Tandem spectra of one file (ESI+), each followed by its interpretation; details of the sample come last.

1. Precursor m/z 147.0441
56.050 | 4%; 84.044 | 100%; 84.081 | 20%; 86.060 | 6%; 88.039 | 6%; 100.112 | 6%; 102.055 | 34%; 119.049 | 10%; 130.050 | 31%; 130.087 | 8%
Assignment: Small ions: 86.060 C4H8NO+, 84.081 C5H10N+, 84.044 C4H6NO+. Commonly read as 84.081 (lysine or pipecolate immonium), 84.044 (glutamate or glutamine fragment), though other structures fit. tR 21 s.

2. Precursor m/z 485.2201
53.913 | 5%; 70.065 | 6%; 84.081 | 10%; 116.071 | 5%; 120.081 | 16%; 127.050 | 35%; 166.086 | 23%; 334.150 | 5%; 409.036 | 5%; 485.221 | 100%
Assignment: Small ions: 127.050 C5H7N2O2+, 120.081 C8H10N+, 116.071 C5H10NO2+, 84.081 C5H10N+, 70.065 C4H8N+. Commonly read as 120.081 (phenylalanine immonium), 84.081 (lysine or pipecolate immonium), 70.065 (proline immonium), though other structures fit. tR 30 s.

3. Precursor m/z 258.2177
83.060 | 9% <C4H7N2+>; 86.096 | 14% <C5H12N+>; 100.076 | 19% <C5H10NO+>; 114.092 | 100% <C6H12NO+>; 128.107 | 14% <C7H14NO+>; 197.129 | 17%; 206.045 | 14%; 242.066 | 12%; 242.150 | 22%; 258.218 | 82% <C13H28N3O2+ (precursor)>
Assignment: Ion C13H28N3O2+, likely [M+H]+ of C13H27N3O2; structure open. tR 30 s.

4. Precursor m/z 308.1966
70.065 | 9% <C4H8N+>; 84.081 | 62% <C5H10N+>; 85.065 | 8% <C5H9O+>; 88.076 | 7% <C4H10NO+>; 109.076 | 10% <C6H9N2+>; 130.087 | 64% <C6H12NO2+>; 194.090 | 12%; 200.128 | 10% <C10H18NO3+>; 264.133 | 8%; 308.197 | 100% <C16H26N3O3+ (precursor)>
Assignment: Tentative composition C16H26N3O3+. Likely class: Carboxylic acids and derivatives. tR 36 s.

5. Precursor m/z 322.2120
71.049 | 5% <C4H7O+>; 84.081 | 44% <C5H10N+>; 86.096 | 5% <C5H12N+>; 88.076 | 8% <C4H10NO+>; 123.092 | 20% <C7H11N2+>; 130.087 | 44% <C6H12NO2+>; 131.090 | 4%; 200.128 | 7% <C10H18NO3+>; 261.123 | 8%; 322.212 | 100% <C17H28N3O3+ (precursor)>
Assignment: Tentative composition C17H28N3O3+. tR 64 s.

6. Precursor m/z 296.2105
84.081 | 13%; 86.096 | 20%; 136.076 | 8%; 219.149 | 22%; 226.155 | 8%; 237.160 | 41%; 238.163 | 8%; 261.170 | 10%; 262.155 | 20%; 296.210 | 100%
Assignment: Small ions: 86.096 C5H12N+, 84.081 C5H10N+. Commonly read as 86.096 (leucine or isoleucine immonium), 84.081 (lysine or pipecolate immonium), though other structures fit. tR 85 s.

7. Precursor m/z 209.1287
70.065 | 5% <C4H8N+>; 96.044 | 5% <C5H6NO+>; 105.034 | 20% <C7H5O+>; 109.076 | 4% <C6H9N2+>; 149.060 | 23% <C9H9O2+ (loss of C2H8N2)>; 163.123 | 10% <C10H15N2+ (loss of CH2O2)>; 167.070 | 34%; 181.098 | 6% <C9H13N2O2+ (loss of C2H4)>; 187.917 | 7%; 209.129 | 100% <C11H17N2O2+ (precursor)>
Assignment: Tentative composition C11H17N2O2+. tR 106 s.

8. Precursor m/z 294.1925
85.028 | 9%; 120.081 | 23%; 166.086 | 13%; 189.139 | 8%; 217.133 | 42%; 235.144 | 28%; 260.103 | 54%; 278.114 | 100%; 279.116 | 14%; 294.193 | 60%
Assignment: Small ions: 120.081 C8H10N+, 85.028 C4H5O2+. Commonly read as 120.081 (phenylalanine immonium), though other structures fit. tR 109 s.

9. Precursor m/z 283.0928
84.081 | 7% <C5H10N+>; 89.042 | 8%; 89.060 | 16% <C4H9O2+>; 133.086 | 8%; 164.930 | 6%; 177.066 | 9% <C9H9N2O2+>; 241.082 | 31% <C10H13N2O5+ (loss of C2H2O)>; 269.077 | 100% <C11H13N2O6+ (loss of CH2)>; 270.080 | 11%; 283.093 | 10% <C12H15N2O6+ (precursor)>
Assignment: Tentative composition C12H15N2O6+. tR 120 s.

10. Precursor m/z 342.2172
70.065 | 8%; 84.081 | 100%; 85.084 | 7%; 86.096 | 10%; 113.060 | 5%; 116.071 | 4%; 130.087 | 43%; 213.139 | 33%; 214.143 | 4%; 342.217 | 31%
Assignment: Ranked ion formulas (unconfirmed): C20H28N3O2+ 0.55. The first would be C20H27N3O2 as [M+H]+. If C20H28N3O2+: fragment formulas: 213.139 C14H17N2+, 130.087 C6H12NO2+, 116.071 C5H10NO2+, 113.060 C6H9O2+, 86.096 C5H12N+, 84.081 C5H10N+, 70.065 C4H8N+. tR 149 s.

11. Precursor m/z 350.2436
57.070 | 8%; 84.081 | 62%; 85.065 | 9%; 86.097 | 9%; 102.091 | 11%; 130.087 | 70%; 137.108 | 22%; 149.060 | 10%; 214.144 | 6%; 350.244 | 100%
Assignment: Ranked ion formulas (unconfirmed): C19H32N3O3+ 0.72. The first would be C19H31N3O3 as [M+H]+. If C19H32N3O3+: fragment formulas: 214.144 C11H20NO3+, 149.060 C9H9O2+, 137.108 C8H13N2+, 130.087 C6H12NO2+, 102.091 C5H12NO+, 86.097 C5H12N+, 85.065 C5H9O+, 84.081 C5H10N+, 57.070 C4H9+. tR 159 s.

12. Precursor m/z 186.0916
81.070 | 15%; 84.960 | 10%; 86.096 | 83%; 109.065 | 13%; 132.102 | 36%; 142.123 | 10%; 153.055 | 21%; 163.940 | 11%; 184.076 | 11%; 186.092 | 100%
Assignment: The ion is C12H12NO+. May be an in-source fragment. tR 168 s.

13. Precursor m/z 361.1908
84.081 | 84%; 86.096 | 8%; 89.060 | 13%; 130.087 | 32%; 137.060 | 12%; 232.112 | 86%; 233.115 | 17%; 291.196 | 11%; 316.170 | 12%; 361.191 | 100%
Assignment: Mass differences fit CH3NO to 316.170. Small ions: 130.087 C6H12NO2+, 89.060 C4H9O2+, 86.096 C5H12N+, 84.081 C5H10N+. Commonly read as 89.060 (polyethylene glycol unit), 84.081 (lysine or pipecolate immonium), though other structures fit. Ranked ion formulas (unconfirmed): C23H25N2O2+ 0.42; C15H29N4O4S+ 0.16. tR 175 s.

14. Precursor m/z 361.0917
59.050 | 5% <C3H7O+>; 137.060 | 9% <C8H9O2+>; 291.195 | 5%; 300.063 | 6% <C16H12O6+•>; 313.034 | 5% <C16H9O7+ (loss of C2H8O)>; 328.058 | 5% <C17H12O7+•>; 331.045 | 35% <C16H11O8+ (loss of C2H6)>; 332.048 | 6%; 346.068 | 18% <C17H14O8+•>; 361.092 | 100% <C18H17O8+ (precursor)>
Assignment: [M+H]+ of C18H16O8; a weak lead is Sideritoflavone, COc1c(OC)c(O)c2c(=O)cc(-c3ccc(O)c(O)c3)oc2c1OC or something close to it. tR 188 s.
Chance of each structure for C18H16O8 [M+H]+: Sideritoflavone, COc1c(OC)c(O)c2c(=O)cc(-c3ccc(O)c(O)c3)oc2c1OC (0.40); COc1c(OC)c(OC)c2c(=O)c3cc4c(cc3oc2c1OC)OCO4 (in silico) (0.03); not listed (0.57)

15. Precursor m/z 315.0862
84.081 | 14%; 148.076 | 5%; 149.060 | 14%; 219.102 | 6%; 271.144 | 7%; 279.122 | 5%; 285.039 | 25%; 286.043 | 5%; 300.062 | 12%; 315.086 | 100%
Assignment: Small ions: 84.081 C5H10N+. Commonly read as 84.081 (lysine or pipecolate immonium), though other structures fit. tR 191 s.

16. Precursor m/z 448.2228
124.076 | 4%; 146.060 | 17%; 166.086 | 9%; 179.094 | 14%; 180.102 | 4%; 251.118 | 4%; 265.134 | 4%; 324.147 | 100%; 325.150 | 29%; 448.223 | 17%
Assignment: Ranked ion formulas (unconfirmed): C26H30N3O4+ 0.42. tR 207 s.

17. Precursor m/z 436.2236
124.076 | 5% <C7H10NO+>; 126.091 | 7% <C7H12NO+>; 130.065 | 100% <C9H8N+>; 131.069 | 8%; 138.092 | 4% <C8H12NO+>; 164.071 | 59% <C9H10NO2+>; 165.074 | 7%; 166.086 | 4% <C9H12NO2+>; 182.081 | 54% <C9H12NO3+>; 183.085 | 6%
Assignment: Tentative composition C25H30N3O4+. tR 218 s.

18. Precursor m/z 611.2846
124.076 | 6% <C7H10NO+>; 180.102 | 100% <C10H14NO2+>; 181.105 | 17%; 303.170 | 19% <C17H23N2O3+>; 304.173 | 8%
Assignment: Ion C33H40N4NaO6+, likely [M+Na]+ of C33H40N4O6; structure open. Likely class: Tetrapyrroles and derivatives. This scan alone may not settle the call. tR 226 s.
Chance of each structure for C33H40N4O6 [M+Na]+: C=CC1=C(C)C(Cc2[nH]c(Cc3[nH]c(CC4NC(=O)C(C)=C4C=C)c(C)c3CCC(=O)O)c(CCC(=O)O)c2C)NC1=O (0.17); not listed (0.83)

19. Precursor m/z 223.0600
55.018 | 50% <C3H3O+>; 113.964 | 45%; 141.959 | 42%; 155.975 | 30%; 163.039 | 83% <C9H7O3+ (loss of C2H4O2)>; 177.055 | 27% <C10H9O3+ (loss of CH2O2)>; 177.957 | 18%; 200.973 | 21%; 205.050 | 100% <C11H9O4+ (loss of H2O)>; 206.053 | 20%
Assignment: Ion C11H11O5+, likely [M+H]+ of C11H10O5; structure open. tR 226 s.

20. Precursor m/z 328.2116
119.086 | 35% <C9H11+>; 121.101 | 41% <C9H13+>; 145.101 | 38% <C11H13+>; 159.117 | 87% <C12H15+>; 163.112 | 31% <C11H15O+>; 215.143 | 37% <C15H19O+>; 229.159 | 39% <C16H21O+ (loss of CH9NO4)>; 233.153 | 37% <C15H21O2+ (loss of C2H9NO3)>; 257.153 | 42% <C17H21O2+ (loss of H9NO3)>; 275.164 | 100% <C17H23O3+ (loss of 2 H2O + NH3)>
Assignment: Tentative composition C17H30NO5+. tR 236 s.

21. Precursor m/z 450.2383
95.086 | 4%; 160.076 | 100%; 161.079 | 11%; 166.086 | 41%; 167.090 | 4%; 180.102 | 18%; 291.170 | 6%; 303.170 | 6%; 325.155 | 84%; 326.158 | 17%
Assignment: Ranked ion formulas (unconfirmed): C26H32N3O4+ 0.54. The first would be C26H31N3O4 as [M+H]+. If C26H32N3O4+: fragments: 325.155 C19H21N2O3+, 303.170 C17H23N2O3+, 291.170 C16H23N2O3+, 180.102 C10H14NO2+, 166.086 C9H12NO2+, 160.076 C10H10NO+, 95.086 C7H11+. tR 255 s.

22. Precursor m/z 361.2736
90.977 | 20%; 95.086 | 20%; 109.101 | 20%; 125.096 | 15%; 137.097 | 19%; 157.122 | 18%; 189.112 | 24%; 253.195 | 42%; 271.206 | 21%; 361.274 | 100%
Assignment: Small ions: 157.122 C9H17O2+, 137.097 C9H13O+, 125.096 C8H13O+, 109.101 C8H13+, 95.086 C7H11+. tR 287 s.

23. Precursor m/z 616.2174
137.060 | 71% <C8H9O2+>; 161.060 | 72% <C10H9O2+>; 199.076 | 18% <C13H11O2+>; 259.075 | 14% <C18H11O2+>; 260.083 | 10% <C18H12O2+•>; 263.107 | 11% <C18H15O2+>; 291.101 | 100% <C19H15O3+>; 292.105 | 20%; 323.128 | 53% <C20H19O4+>; 324.131 | 13%
Assignment: Likely Quiquesetinerviusin a, COc1cc(C2Oc3c(OC)cc(C=CCOC(=O)c4ccc(O)cc4)cc3C2COC(=O)c2ccc(O)cc2)ccc1O (C34H30O10, [M+NH4]+). tR 289 s.
Chance of each structure for C34H30O10 [M+NH4]+: Quiquesetinerviusin a, COc1cc(C2Oc3c(OC)cc(C=CCOC(=O)c4ccc(O)cc4)cc3C2COC(=O)c2ccc(O)cc2)ccc1O (0.75); not listed (0.25)

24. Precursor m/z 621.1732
137.060 | 82% <C8H9O2+>; 161.060 | 76% <C10H9O2+>; 184.050 | 28% <C10H9NaO2+•>; 199.076 | 20% <C13H11O2+>; 259.075 | 19% <C18H11O2+>; 291.101 | 100% <C19H15O3+>; 292.105 | 25%; 323.128 | 46% <C20H19O4+>; 324.131 | 12%; 345.110 | 30% <C20H18NaO4+>
Assignment: Likely Quiquesetinerviusin a, COc1cc(C2Oc3c(OC)cc(C=CCOC(=O)c4ccc(O)cc4)cc3C2COC(=O)c2ccc(O)cc2)ccc1O (C34H30O10, [M+Na]+). Another ion of the same compound would help confirm this. tR 289 s.

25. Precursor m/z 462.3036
75.027 | 100% <C3H7S+>; 92.053 | 23% <C3H10NS+>; 109.101 | 11% <C8H13+>; 119.086 | 11% <C9H11+>; 147.117 | 14% <C11H15+>; 165.091 | 14% <C10H13O2+>; 191.107 | 10% <C12H15O2+>; 325.253 | 24% <C23H33O+>; 353.247 | 10% <C24H33O2+>; 462.304 | 43% <C27H44NO3S+ (precursor)>
Assignment: Ion C27H44NO3S+, likely [M+H]+ of C27H43NO3S; structure open. tR 295 s.

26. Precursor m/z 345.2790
81.070 | 14% <C6H9+>; 91.888 | 13%; 95.085 | 16% <C7H11+>; 123.081 | 12% <C8H11O+>; 149.060 | 21% <C9H9O2+>; 255.211 | 100% <C19H27+ (loss of C4H10O2)>; 256.214 | 25%; 273.221 | 31% <C19H29O+ (loss of C4H8O)>; 293.212 | 10%; 345.279 | 15% <C23H37O2+ (precursor)>
Assignment: Tentative composition C23H37O2+. tR 300 s.
Chance of each structure for C23H36O2 [M+H]+: CCC1=CCC2(C)C(CCC3C2CCC2(C)C(OC(C)=O)CCC32)C1 (0.05); CC1(OC2CCC3C4CC=C5CC(O)CCC5(C)C4CCC23C)CC1 (0.03); CC(=O)C(C)C1CCC2C3CC=C4CC(O)CCC4(C)C3CCC12C (0.03); not listed (0.89)

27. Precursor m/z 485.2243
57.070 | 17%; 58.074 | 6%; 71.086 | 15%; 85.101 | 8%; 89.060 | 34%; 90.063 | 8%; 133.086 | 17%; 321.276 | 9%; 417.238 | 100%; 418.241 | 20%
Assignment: Small ions: 133.086 C6H13O3+, 89.060 C4H9O2+, 85.101 C6H13+, 71.086 C5H11+, 57.070 C4H9+. Commonly read as 133.086 (polyethylene glycol unit), 89.060 (polyethylene glycol unit), though other structures fit. tR 367 s.

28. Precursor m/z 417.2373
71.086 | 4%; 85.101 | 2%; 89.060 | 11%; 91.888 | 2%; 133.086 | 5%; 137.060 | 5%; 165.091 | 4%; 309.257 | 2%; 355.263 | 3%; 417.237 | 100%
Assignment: Small ions: 137.060 C8H9O2+, 133.086 C6H13O3+, 89.060 C4H9O2+, 85.101 C6H13+, 71.086 C5H11+. Commonly read as 133.086 (polyethylene glycol unit), 89.060 (polyethylene glycol unit), though other structures fit. Ranked ion formulas (unconfirmed): C19H39NaO6P+ 0.27. tR 368 s.
